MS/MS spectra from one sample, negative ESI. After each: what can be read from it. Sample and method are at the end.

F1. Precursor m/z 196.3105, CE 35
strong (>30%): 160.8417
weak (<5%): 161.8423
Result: Reads as inorganic or metal-containing ion. Retention 14.3 min.

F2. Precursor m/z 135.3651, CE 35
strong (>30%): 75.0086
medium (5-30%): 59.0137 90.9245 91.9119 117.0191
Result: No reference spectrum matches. Formula: undetermined. Retention 14.1 min.

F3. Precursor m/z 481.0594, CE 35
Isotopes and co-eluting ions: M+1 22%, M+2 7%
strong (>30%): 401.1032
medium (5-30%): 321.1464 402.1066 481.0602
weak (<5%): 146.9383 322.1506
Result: Likely copper adduct ion: CuC18H26O9S-. Retention 14.1 min.

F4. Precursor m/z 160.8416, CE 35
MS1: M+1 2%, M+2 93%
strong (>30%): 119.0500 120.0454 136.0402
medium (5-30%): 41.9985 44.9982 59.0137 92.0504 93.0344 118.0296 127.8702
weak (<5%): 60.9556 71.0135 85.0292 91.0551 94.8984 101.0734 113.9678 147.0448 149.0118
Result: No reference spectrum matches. Formula: undetermined. Retention 15.2 min.

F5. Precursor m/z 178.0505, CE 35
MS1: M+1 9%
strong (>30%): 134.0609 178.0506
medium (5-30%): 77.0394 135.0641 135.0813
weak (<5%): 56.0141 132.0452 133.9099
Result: [M-H]- of C9H9NO3; best candidate, uncertain: Hippuric acid, O=C(O)CNC(=O)c1ccccc1. Retention 14.1 min.
Assigned peaks: 77.0394 C6H5-; 134.0609 C8H8NO- (CO2 lost); 178.0506 C9H8NO3- precursor
Structure candidates for C9H9NO3 [M-H]-, most likely first: Hippuric acid, O=C(O)CNC(=O)c1ccccc1 (0.69); something else (0.31)

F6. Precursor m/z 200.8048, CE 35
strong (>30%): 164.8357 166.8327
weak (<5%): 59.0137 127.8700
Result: Reads as inorganic or metal-containing ion. The spectrum may be mixed. Retention 15.0 min.

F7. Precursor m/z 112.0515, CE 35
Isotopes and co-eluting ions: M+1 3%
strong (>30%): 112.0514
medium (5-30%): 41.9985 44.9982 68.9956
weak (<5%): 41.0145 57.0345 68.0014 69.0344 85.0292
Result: Ion C4H6N3O-, likely [M-H]- of C4H7N3O; structure open. Retention 14.7 min.

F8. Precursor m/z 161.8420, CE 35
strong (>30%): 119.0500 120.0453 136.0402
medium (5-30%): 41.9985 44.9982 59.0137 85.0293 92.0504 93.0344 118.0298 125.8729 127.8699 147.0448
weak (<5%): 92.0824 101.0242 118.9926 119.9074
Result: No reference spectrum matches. Formula: undetermined. The spectrum may be mixed. Retention 14.8 min.

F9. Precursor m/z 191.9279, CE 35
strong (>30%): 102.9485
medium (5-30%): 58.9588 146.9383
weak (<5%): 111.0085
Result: Reads as inorganic or metal-containing ion. Retention 14.1 min.

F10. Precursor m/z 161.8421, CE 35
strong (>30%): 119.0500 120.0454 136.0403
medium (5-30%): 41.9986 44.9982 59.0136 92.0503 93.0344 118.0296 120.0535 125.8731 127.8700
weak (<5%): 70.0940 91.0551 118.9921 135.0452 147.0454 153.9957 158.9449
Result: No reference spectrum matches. Formula: undetermined. The spectrum may be mixed. Retention 15.2 min.

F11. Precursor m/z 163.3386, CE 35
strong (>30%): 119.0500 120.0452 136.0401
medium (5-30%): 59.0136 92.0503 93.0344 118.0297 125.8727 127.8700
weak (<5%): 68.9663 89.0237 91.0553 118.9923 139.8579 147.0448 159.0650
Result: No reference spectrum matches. Formula: undetermined. Retention 15.1 min.

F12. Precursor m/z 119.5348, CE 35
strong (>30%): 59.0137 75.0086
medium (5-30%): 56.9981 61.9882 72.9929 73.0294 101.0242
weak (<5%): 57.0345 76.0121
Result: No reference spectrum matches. Formula: undetermined. Retention 14.4 min.

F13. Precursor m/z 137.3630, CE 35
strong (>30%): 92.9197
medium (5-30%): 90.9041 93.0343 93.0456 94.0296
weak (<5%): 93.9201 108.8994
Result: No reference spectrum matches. Formula: undetermined. Retention 14.1 min.

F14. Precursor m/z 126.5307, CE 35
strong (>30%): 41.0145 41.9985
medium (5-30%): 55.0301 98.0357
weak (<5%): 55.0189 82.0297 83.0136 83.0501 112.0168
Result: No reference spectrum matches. Formula: undetermined. Retention 15.1 min.

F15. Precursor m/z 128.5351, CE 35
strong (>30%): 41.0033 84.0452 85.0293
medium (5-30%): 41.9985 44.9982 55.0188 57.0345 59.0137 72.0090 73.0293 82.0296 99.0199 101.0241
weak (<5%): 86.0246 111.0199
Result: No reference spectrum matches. Formula: undetermined. Retention 14.6 min.

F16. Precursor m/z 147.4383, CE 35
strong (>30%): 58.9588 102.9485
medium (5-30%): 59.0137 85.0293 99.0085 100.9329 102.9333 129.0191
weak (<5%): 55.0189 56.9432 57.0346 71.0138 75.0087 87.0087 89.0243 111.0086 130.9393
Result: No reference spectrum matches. Formula: undetermined. Retention 14.1 min.

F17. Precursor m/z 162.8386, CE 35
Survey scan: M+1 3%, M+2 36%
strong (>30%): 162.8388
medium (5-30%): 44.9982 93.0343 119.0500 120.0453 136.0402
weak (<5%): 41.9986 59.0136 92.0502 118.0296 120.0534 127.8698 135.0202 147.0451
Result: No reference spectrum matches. Formula: undetermined. Retention 15.1 min.

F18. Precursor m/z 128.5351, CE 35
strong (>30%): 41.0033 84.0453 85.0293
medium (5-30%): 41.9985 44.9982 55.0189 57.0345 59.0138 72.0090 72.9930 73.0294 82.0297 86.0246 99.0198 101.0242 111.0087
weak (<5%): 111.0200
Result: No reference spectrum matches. Formula: undetermined. Retention 15.0 min.

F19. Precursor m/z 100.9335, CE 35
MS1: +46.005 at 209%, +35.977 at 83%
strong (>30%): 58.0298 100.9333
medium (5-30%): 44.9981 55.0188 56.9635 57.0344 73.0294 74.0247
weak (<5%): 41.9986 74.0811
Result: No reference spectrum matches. Formula: undetermined. Retention 14.1 min.

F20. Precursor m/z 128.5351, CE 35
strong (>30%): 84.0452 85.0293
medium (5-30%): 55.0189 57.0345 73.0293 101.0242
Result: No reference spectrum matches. Formula: undetermined. Retention 14.1 min.

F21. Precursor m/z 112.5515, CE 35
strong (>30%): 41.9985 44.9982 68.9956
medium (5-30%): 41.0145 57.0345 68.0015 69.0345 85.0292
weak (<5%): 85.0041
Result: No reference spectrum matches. Formula: undetermined. Retention 15.2 min.

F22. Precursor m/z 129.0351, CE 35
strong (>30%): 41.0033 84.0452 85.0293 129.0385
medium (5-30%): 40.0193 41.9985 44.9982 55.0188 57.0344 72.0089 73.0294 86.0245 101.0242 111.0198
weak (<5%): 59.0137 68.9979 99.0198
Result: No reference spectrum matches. Formula: undetermined. Retention 14.6 min.

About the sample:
Mass spectrometer: Thermo Orbitrap Exploris 480
Sample: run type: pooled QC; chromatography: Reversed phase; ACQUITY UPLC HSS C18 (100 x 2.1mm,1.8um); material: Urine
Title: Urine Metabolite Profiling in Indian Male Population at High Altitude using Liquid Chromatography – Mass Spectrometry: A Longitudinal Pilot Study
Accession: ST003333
